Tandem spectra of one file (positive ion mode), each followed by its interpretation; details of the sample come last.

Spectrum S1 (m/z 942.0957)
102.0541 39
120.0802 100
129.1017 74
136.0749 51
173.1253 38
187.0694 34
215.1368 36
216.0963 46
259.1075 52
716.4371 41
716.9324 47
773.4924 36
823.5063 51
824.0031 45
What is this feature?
Small ions: 120.0802 C8H10N+, 102.0541 C4H8NO2+. RT 6.9 min.

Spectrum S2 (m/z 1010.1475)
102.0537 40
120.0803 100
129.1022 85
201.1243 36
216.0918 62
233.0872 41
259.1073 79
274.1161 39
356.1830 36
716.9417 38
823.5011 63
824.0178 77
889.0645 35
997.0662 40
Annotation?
Small ions: 120.0803 C8H10N+, 102.0537 C4H8NO2+. RT 7.0 min.

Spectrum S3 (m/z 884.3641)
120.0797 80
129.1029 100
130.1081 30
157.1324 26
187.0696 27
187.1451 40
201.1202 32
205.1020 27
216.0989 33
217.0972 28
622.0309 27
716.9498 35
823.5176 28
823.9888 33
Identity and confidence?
Small ions: 129.1029 C6H13N2O+. RT 7.1 min.

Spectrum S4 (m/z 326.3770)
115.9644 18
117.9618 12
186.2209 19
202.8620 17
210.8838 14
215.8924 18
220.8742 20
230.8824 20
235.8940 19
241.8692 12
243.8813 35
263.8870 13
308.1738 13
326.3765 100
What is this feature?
Tentative composition C22H48N+. Some main peaks are unassigned, so the spectrum may be mixed. RT 13.1 min.

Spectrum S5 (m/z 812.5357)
123.1138 12
175.1296 13
184.0729 100 C5H15NO4P+
185.0683 21
190.9007 22
207.9962 43
284.8312 14
307.1054 14
359.7023 13
374.2771 13
605.5402 19
627.5416 20
629.5496 20 C41H73O4+
631.5662 16 C41H75O4+
Identity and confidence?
Tentative composition C44H79NO10P+. A better scan would help confirm this. Confidence 0.66. RT 13.5 min.

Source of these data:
Organism or sample type: Homo sapiens
Mass spectrometer: maXis
Run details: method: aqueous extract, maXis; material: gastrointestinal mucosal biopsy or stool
Dataset: Human dataset
